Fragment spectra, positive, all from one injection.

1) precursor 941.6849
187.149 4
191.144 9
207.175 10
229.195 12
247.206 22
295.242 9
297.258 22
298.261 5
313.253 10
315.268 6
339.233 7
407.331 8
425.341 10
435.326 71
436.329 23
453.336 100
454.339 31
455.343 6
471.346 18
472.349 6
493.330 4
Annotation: Ion formula probably C60H93O8+. Estimated probability 0.89. Elutes at 8.2 min.
Peak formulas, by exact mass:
493.330 = C32H45O4+
471.346 = C30H47O4+
453.336 = C30H45O3+
435.326 = C30H43O2+
425.341 = C29H45O2+
407.331 = C29H43O+
339.233 = C23H31O2+
315.268 = C22H35O+
313.253 = C22H33O+
297.258 = C22H33+
295.242 = C22H31+
247.206 = C17H27O+
229.195 = C17H25+
207.175 = C14H23O+
191.144 = C13H19O+
187.149 = C14H19+

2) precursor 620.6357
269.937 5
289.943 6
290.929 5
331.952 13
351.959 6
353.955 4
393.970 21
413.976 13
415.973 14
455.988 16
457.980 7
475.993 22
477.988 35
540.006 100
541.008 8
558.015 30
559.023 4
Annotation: Reads as inorganic or metal-containing ion. Estimated probability 0.80. Elutes at 9.9 min.

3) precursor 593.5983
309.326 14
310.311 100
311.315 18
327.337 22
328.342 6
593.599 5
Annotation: Likely CCCCCCCCCCCCCCCCCC(=O)NCCNC(=O)CCCCCCCCCCCCCCCCC or a close isomer (C38H76N2O2, [M+H]+). Class: Fatty Acyls. Estimated probability 0.75. Elutes at 9.7 min.
Peak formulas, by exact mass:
593.599 = C38H77N2O2+ precursor
327.337 = C20H43N2O+
310.311 = C20H40NO+
309.326 = C20H41N2+
Ranked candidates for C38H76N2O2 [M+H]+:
CCCCCCCCCCCCCCCCCC(=O)NCCNC(=O)CCCCCCCCCCCCCCCCC: 0.75
something else: 0.25

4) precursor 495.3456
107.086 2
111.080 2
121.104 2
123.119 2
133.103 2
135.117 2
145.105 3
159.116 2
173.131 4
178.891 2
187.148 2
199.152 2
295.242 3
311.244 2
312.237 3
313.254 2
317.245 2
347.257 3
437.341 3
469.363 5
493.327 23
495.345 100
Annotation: Ion formula probably C30H48NaO4+. Elutes at 7.3 min.

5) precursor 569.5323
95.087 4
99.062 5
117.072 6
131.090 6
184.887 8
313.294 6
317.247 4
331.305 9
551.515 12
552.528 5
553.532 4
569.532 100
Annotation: Ion formula probably C39H69O2+. A better scan would help confirm this. Elutes at 8.7 min.

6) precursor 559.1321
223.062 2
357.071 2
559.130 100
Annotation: Reads as siloxane background ion. Estimated probability 0.95. Elutes at 8.7 min.

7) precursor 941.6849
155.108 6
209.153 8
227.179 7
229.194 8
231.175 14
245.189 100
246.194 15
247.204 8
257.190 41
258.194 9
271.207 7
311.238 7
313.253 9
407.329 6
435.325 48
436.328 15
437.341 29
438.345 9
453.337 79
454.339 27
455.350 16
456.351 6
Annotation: The ion is C60H93O8+. A better scan would help confirm this. Estimated probability 0.91. Elutes at 7.7 min.
Peak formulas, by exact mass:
453.337 = C30H45O3+
437.341 = C30H45O2+
435.325 = C30H43O2+
407.329 = C29H43O+
313.253 = C22H33O+
311.238 = C22H31O+
271.207 = C19H27O+
257.190 = C18H25O+
245.189 = C17H25O+
231.175 = C16H23O+
229.194 = C17H25+
227.179 = C17H23+
209.153 = C13H21O2+

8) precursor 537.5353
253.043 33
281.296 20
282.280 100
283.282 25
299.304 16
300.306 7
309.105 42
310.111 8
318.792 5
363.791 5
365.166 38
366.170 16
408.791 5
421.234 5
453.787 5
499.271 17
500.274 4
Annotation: Likely N-[2-(hexadecanoylamino)ethyl]hexadecanamide, CCCCCCCCCCCCCCCC(=O)NCCNC(=O)CCCCCCCCCCCCCCC or a close isomer (C34H68N2O2, [M+H]+). Much of the strong signal is not assigned to this ion. Elutes at 10.0 min.

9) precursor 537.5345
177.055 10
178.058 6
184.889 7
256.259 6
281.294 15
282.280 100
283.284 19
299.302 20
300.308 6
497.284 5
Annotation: [M+H]+ of C34H68N2O2; a weak lead is N-[2-(hexadecanoylamino)ethyl]hexadecanamide, CCCCCCCCCCCCCCCC(=O)NCCNC(=O)CCCCCCCCCCCCCCC or something close to it. A better scan would help confirm this. Estimated probability 0.67. Elutes at 9.4 min.
Peak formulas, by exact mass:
282.280 = C18H36NO+
281.294 = C18H37N2+
Ranked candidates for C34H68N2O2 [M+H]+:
N-[2-(hexadecanoylamino)ethyl]hexadecanamide, CCCCCCCCCCCCCCCC(=O)NCCNC(=O)CCCCCCCCCCCCCCC: 0.67
something else: 0.33

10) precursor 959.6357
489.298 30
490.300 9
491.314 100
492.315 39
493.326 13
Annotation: Ion formula probably C60H88NaO8+. A better scan would help confirm this. Estimated probability 0.79. Elutes at 8.0 min.

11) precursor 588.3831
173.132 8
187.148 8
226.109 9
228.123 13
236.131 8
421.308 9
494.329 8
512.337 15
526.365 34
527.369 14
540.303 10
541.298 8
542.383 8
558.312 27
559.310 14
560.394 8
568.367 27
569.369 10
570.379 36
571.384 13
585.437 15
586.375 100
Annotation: Small ions: 173.132 C13H17+. Elutes at 6.7 min.

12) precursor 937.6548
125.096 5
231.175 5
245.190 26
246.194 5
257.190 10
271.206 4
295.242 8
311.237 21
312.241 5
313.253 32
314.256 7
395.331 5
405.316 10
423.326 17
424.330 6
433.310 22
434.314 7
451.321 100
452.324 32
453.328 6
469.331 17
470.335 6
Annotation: Ion formula probably C60H89O8+. Estimated probability 0.69. Elutes at 8.0 min.
Peak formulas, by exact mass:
469.331 = C30H45O4+
451.321 = C30H43O3+
433.310 = C30H41O2+
423.326 = C29H43O2+
405.316 = C29H41O+
395.331 = C28H43O+
313.253 = C22H33O+
311.237 = C22H31O+
295.242 = C22H31+
271.206 = C19H27O+
257.190 = C18H25O+
245.190 = C17H25O+
231.175 = C16H23O+
125.096 = C8H13O+

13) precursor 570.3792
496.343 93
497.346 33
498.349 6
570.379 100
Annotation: Ion formula probably C34H52NO6+. Estimated probability 0.53. Elutes at 7.1 min.
Peak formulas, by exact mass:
570.379 = C34H52NO6+ precursor
496.343 = C31H46NO4+ loss of C3H6O2

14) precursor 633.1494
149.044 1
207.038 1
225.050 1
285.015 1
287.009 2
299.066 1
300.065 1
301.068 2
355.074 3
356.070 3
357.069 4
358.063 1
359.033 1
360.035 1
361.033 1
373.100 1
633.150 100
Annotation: Tentative formulas, best first: C35H25N2O10+, score 0.10. Elutes at 9.2 min.

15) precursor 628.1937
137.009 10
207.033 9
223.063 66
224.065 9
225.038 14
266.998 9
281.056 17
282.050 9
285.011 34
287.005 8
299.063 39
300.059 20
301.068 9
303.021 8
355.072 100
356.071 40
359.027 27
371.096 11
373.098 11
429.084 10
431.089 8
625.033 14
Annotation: Reads as siloxane background ion. Estimated probability 0.95. Elutes at 9.2 min.

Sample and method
Study organism: Acinonyx jubatus
Instrument: maXis
Method: C18 positive ESI maXis
Project: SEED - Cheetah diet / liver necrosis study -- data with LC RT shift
